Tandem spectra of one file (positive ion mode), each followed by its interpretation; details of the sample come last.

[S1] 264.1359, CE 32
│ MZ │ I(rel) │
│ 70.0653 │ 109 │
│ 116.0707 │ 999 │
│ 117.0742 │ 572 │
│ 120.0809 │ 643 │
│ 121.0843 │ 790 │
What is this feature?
By mass alone: 120.0809 C8H10N+, 116.0707 C5H10NO2+, 70.0653 C4H8N+. No formula scored well. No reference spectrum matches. The spectrum may be mixed. Observed at 5.9 min.

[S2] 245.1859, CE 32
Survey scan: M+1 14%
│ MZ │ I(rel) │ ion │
│ 70.0651 │ 395 │ C4H8N+ │
│ 78.0391 │ 45 │  │
│ 84.9596 │ 63 │  │
│ 85.0288 │ 63 │ C4H5O2+ │
│ 86.0965 │ 999 │ C5H12N+ │
│ 98.0595 │ 66 │ C5H8NO+ │
│ 104.1077 │ 92 │ C5H14NO+ │
│ 113.0346 │ 177 │ C4H5N2O2+ │
│ 120.0806 │ 406 │ C8H10N+ │
│ 131.0487 │ 104 │ C9H7O+ │
│ 132.1017 │ 104 │ C6H14NO2+ │
│ 154.0732 │ 62 │  │
│ 164.8991 │ 72 │  │
│ 174.0224 │ 61 │  │
│ 183.9116 │ 375 │  │
│ 185.9299 │ 53 │  │
│ 199.9435 │ 93 │  │
│ 200.1066 │ 93 │  │
│ 201.9207 │ 118 │  │
│ 202.8739 │ 58 │  │
│ 213.9599 │ 110 │  │
│ 217.9542 │ 171 │  │
│ 218.8691 │ 159 │  │
│ 220.8833 │ 98 │  │
│ 230.9968 │ 69 │  │
│ 231.9663 │ 75 │  │
│ 245.1874 │ 145 │ C12H25N2O3+ precursor │
Best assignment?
Likely formula C12H24N2O3 ([M+H]+, ion C12H25N2O3+). Likely class: Carboxylic acids and derivatives. (p = 0.76). Observed at 6.0 min.

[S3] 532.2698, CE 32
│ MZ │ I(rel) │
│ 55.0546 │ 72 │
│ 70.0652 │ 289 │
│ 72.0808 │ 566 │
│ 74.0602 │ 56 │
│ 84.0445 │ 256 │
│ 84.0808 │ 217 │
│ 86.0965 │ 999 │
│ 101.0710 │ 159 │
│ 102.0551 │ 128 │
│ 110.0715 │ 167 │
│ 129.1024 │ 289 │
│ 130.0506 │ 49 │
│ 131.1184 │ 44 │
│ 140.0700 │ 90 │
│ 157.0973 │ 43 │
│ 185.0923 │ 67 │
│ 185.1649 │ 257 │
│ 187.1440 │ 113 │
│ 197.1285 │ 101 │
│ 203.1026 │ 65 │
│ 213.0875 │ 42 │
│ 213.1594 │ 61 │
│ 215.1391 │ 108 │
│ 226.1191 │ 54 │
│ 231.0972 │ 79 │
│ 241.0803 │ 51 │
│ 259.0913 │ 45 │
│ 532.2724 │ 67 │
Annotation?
By mass alone: 129.1024 C6H13N2O+, 110.0715 C5H8N3+, 102.0551 C4H8NO2+, 101.0710 C4H9N2O+, 86.0965 C5H12N+, 84.0808 C5H10N+, 84.0445 C4H6NO+, 74.0602 C3H8NO+, 72.0808 C4H10N+, 70.0652 C4H8N+, 55.0546 C4H7+. No formula scored well. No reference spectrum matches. The spectrum may be mixed. Observed at 5.7 min.

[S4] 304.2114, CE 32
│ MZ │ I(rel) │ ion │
│ 84.0811 │ 214 │ C5H10N+ │
│ 85.0286 │ 999 │ C4H5O2+ │
│ 218.8639 │ 455 │  │
│ 220.8840 │ 256 │  │
│ 227.1288 │ 264 │ C12H19O4+ loss of C3H11NO │
│ 304.2108 │ 821 │ C15H30NO5+ precursor │
Annotation?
A weak lead: CAR 8:0;O, C15H29NO5, [M+H]+. A better scan would help confirm this. (p = 0.53) The spectrum may be mixed. Observed at 5.8 min.

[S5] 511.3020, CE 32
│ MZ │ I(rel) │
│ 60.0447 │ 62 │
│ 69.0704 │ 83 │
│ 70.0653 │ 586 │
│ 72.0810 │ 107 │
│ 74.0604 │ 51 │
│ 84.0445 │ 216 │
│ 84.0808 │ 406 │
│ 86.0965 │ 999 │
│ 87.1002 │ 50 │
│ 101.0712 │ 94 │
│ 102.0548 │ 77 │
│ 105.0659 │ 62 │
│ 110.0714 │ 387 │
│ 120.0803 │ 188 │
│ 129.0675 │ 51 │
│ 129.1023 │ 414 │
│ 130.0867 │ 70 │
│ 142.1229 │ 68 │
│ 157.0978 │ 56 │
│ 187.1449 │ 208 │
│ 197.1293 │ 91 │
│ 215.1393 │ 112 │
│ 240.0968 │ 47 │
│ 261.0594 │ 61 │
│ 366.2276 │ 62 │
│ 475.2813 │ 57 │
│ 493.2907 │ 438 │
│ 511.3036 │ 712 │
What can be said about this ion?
Losses from the precursor: H2O to 493.2907. Candidate ion formulas, none certain: C26H43N2O8+ 0.78. The first would be C26H42N2O8 as [M+H]+. If C26H43N2O8+: peaks explained: 493.2907 C26H41N2O7+, 475.2813 C26H39N2O6+, 366.2276 C20H32NO5+, 215.1393 C10H19N2O3+, 197.1293 C10H17N2O2+, 187.1449 C9H19N2O2+, 157.0978 C7H13N2O2+, 142.1229 C8H16NO+, 130.0867 C6H12NO2+, 129.1023 C6H13N2O+, 120.0803 C8H10N+, 105.0659 C3H9N2O2+, 102.0548 C4H8NO2+, 101.0712 C4H9N2O+, 86.0965 C5H12N+, 84.0808 C5H10N+, 84.0445 C4H6NO+, 74.0604 C3H8NO+, 72.0810 C4H10N+, 70.0653 C4H8N+, 69.0704 C5H9+, 60.0447 C2H6NO+. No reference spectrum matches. The spectrum may be mixed. Observed at 6.0 min.

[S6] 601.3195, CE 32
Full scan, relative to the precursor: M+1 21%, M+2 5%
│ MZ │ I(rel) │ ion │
│ 84.0443 │ 82 │ C4H6NO+ │
│ 84.0808 │ 339 │ C5H10N+ │
│ 86.0963 │ 62 │ C5H12N+ │
│ 102.0553 │ 114 │ C4H8NO2+ │
│ 129.1024 │ 999 │ C6H13N2O+ │
│ 240.1348 │ 198 │ C11H18N3O3+ │
│ 260.1976 │ 93 │ C12H26N3O3+ │
│ 488.2384 │ 48 │ C25H34N3O7+ │
│ 601.3191 │ 546 │ C26H45N6O10+ precursor │
Annotation?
Likely formula C26H44N6O10 ([M+H]+, ion C26H45N6O10+). Likely class: Polypeptides. (p = 0.81). Observed at 6.0 min.

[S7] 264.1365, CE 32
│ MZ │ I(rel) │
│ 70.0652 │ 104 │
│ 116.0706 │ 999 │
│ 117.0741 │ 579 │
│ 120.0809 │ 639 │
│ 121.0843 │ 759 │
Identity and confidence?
By mass alone: 120.0809 C8H10N+, 116.0706 C5H10NO2+, 70.0652 C4H8N+. No formula scored well. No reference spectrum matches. The spectrum may be mixed. Observed at 5.8 min.

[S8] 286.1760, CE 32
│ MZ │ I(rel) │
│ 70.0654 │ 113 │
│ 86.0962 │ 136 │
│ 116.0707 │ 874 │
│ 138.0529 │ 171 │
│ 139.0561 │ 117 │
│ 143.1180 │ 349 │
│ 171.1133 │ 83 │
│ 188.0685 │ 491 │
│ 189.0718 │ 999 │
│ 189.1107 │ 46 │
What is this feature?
Likely formula C13H23N3O4 ([M+H]+, ion C13H24N3O4+). The spectrum may be mixed. Observed at 6.0 min.

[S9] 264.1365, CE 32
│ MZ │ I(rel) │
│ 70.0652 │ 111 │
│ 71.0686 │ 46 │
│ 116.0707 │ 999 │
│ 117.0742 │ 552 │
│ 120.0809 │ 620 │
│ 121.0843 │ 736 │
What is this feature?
By mass alone: 120.0809 C8H10N+, 116.0707 C5H10NO2+, 70.0652 C4H8N+. No formula scored well. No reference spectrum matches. The spectrum may be mixed. Observed at 5.9 min.

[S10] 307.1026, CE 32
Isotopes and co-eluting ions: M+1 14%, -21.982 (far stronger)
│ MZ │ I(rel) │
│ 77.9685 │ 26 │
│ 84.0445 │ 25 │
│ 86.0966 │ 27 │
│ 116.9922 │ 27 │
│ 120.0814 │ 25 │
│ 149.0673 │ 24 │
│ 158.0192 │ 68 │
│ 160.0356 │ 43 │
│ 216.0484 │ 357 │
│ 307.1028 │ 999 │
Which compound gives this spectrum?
By mass alone: 120.0814 C8H10N+, 86.0966 C5H12N+, 84.0445 C4H6NO+. No formula scored well. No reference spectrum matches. Observed at 5.9 min.

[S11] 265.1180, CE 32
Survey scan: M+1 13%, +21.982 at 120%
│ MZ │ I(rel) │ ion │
│ 72.0810 │ 233 │ C4H10N+ │
│ 84.0445 │ 192 │ C4H6NO+ │
│ 91.0543 │ 146 │ C7H7+ │
│ 116.0709 │ 199 │ C5H10NO2+ │
│ 117.0740 │ 170 │  │
│ 118.0754 │ 163 │  │
│ 120.0812 │ 262 │ C8H10N+ │
│ 121.0846 │ 172 │  │
│ 122.0877 │ 97 │  │
│ 129.0670 │ 132 │  │
│ 130.0500 │ 999 │ C5H8NO3+ │
│ 136.0762 │ 145 │ C8H10NO+ │
│ 147.0765 │ 117 │ C5H11N2O3+ │
│ 158.0267 │ 75 │  │
│ 159.0113 │ 81 │  │
│ 166.0867 │ 47 │ C9H12NO2+ loss of C4H5NO2 │
│ 177.0219 │ 119 │  │
What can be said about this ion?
[M+H]+ of C13H16N2O4; a weak lead is Phenylacetylglutamine, NC(=O)CCC(NC(=O)Cc1ccccc1)C(=O)O or something close to it. Likely class: Carboxylic acids and derivatives. (p = 0.52). Observed at 5.7 min.
Candidates for C13H16N2O4 [M+H]+, with the chance of each: Phenylacetylglutamine, NC(=O)CCC(NC(=O)Cc1ccccc1)C(=O)O (0.47) | something else (0.53)

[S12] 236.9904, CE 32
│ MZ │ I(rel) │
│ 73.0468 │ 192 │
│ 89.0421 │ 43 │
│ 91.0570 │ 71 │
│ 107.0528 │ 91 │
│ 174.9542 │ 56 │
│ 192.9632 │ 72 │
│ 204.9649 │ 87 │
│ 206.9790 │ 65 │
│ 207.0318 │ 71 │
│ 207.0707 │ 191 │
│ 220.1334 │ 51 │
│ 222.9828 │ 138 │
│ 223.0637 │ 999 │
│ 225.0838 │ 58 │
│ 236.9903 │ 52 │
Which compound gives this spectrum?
Reads as siloxane background ion. (p = 0.95) The spectrum may be mixed. Observed at 5.8 min.

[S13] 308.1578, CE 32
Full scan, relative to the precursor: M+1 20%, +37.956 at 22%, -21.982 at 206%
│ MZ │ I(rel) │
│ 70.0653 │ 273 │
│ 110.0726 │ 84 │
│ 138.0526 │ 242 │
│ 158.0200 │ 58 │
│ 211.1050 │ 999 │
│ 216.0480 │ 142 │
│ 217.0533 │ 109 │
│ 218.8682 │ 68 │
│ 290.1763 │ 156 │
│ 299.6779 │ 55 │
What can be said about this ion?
By mass alone: 70.0653 C4H8N+. Candidate ion formulas, none certain: C13H23N3NaO4+ 0.31. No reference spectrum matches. Observed at 6.0 min.

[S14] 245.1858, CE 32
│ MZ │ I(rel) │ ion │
│ 70.0652 │ 206 │ C4H8N+ │
│ 86.0965 │ 999 │ C5H12N+ │
│ 113.0352 │ 77 │ C4H5N2O2+ │
│ 114.0558 │ 47 │ C5H8NO2+ │
│ 120.0808 │ 279 │ C8H10N+ │
│ 154.0734 │ 51 │  │
│ 183.9129 │ 157 │  │
│ 199.0273 │ 60 │  │
│ 200.1073 │ 67 │  │
│ 217.0379 │ 67 │  │
│ 217.9536 │ 60 │  │
│ 218.8697 │ 45 │  │
│ 220.8838 │ 55 │  │
│ 245.1870 │ 56 │ C12H25N2O3+ precursor │
Identity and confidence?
Likely formula C12H24N2O3 ([M+H]+, ion C12H25N2O3+). Likely class: Carboxylic acids and derivatives. A better scan would help confirm this. (p = 0.71). Observed at 6.1 min.

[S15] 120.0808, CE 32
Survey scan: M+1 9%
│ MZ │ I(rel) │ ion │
│ 74.0598 │ 13 │  │
│ 78.9967 │ 8 │  │
│ 84.9599 │ 26 │  │
│ 88.9527 │ 13 │  │
│ 91.0541 │ 17 │ C7H7+ loss of CH3N │
│ 93.0700 │ 60 │ C7H9+ loss of HCN │
│ 103.0544 │ 200 │ C8H7+ loss of NH3 │
│ 104.9477 │ 13 │  │
│ 106.9635 │ 13 │  │
│ 111.0235 │ 11 │  │
│ 120.0809 │ 999 │ C8H10N+ precursor │
Which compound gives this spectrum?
The ion is C8H10N+. A better scan would help confirm this. (p = 0.98). Observed at 5.9 min.

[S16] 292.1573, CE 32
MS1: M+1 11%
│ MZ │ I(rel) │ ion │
│ 60.0814 │ 66 │ C3H10N+ │
│ 70.0658 │ 61 │ C4H8N+ │
│ 75.0266 │ 443 │ C3H7S+ │
│ 85.0289 │ 239 │ C4H5O2+ │
│ 103.0579 │ 417 │ C5H11S+ │
│ 130.0863 │ 60 │ C6H12NO2+ │
│ 131.0528 │ 179 │ C6H11OS+ │
│ 149.0616 │ 54 │  │
│ 219.8721 │ 79 │  │
│ 230.1852 │ 45 │  │
│ 233.0850 │ 186 │ C10H17O4S+ loss of C3H9N │
│ 247.8629 │ 48 │  │
│ 261.8886 │ 78 │  │
│ 277.9195 │ 126 │  │
│ 292.1578 │ 999 │ C13H26NO4S+ precursor │
Which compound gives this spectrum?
Ion formula probably C13H26NO4S+. (p = 0.76). Observed at 5.9 min.

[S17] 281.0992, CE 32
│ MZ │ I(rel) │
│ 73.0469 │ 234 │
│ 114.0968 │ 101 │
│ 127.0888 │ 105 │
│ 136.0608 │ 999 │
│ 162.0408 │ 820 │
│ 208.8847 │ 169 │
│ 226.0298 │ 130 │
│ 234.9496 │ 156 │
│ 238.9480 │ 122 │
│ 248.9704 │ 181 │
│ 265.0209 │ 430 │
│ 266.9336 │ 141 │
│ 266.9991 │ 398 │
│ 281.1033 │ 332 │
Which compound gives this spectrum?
The ion is C10H13N6O4+. A better scan would help confirm this. Observed at 5.8 min.

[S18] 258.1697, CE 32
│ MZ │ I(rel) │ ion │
│ 85.0285 │ 999 │ C4H5O2+ │
│ 104.1066 │ 241 │ C5H14NO+ │
│ 144.9588 │ 121 │  │
│ 199.0974 │ 251 │ C10H15O4+ loss of C3H9N │
│ 216.9699 │ 95 │  │
│ 218.8675 │ 129 │  │
│ 223.1185 │ 98 │  │
│ 229.9301 │ 177 │  │
│ 243.9335 │ 207 │  │
│ 258.1701 │ 779 │ C13H24NO4+ precursor │
Identity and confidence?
A weak lead: CAR 6:1, C13H23NO4, [M+H]+. A better scan would help confirm this. (p = 0.60). Observed at 5.8 min.

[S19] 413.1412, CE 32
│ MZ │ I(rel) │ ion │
│ 70.0649 │ 253 │ C4H8N+ │
│ 84.0442 │ 130 │ C4H6NO+ │
│ 84.0810 │ 151 │ C5H10N+ │
│ 86.0962 │ 402 │ C5H12N+ │
│ 101.0708 │ 81 │ C4H9N2O+ │
│ 110.0715 │ 309 │ C5H8N3+ │
│ 120.0653 │ 156 │ C4H10NO3+ (*NC(C(=O)O)C(C)O) │
│ 129.1023 │ 132 │ C6H13N2O+ │
│ 136.0618 │ 892 │ C5H6N5+ protonated adenine │
│ 162.0413 │ 843 │ C6H4N5O+ │
│ 187.1434 │ 105 │  │
│ 281.0995 │ 999 │ C10H13N6O4+ (*n1cnc2c(NC(=O)NC(C(=O)O)C(C)O)ncnc21) │
│ 281.1643 │ 97 │  │
│ 301.1420 │ 247 │ C14H17N6O2+ │
│ 387.0835 │ 52 │  │
Best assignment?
[M+H]+ of C15H20N6O8, probably N6-Threonylcarbamoyladenosine, CC(O)C(NC(=O)Nc1ncnc2c1ncn2C1OC(CO)C(O)C1O)C(=O)O. Likely class: Purine nucleosides. (p = 0.72) The spectrum may be mixed. Observed at 5.8 min.
Candidates for C15H20N6O8 [M+H]+, with the chance of each: N6-Threonylcarbamoyladenosine, CC(O)C(NC(=O)Nc1ncnc2c1ncn2C1OC(CO)C(O)C1O)C(=O)O (0.72) | something else (0.28)

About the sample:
MS platform: Thermo Q Exactive HF-X Orbitrap
Run type: pooled QC
This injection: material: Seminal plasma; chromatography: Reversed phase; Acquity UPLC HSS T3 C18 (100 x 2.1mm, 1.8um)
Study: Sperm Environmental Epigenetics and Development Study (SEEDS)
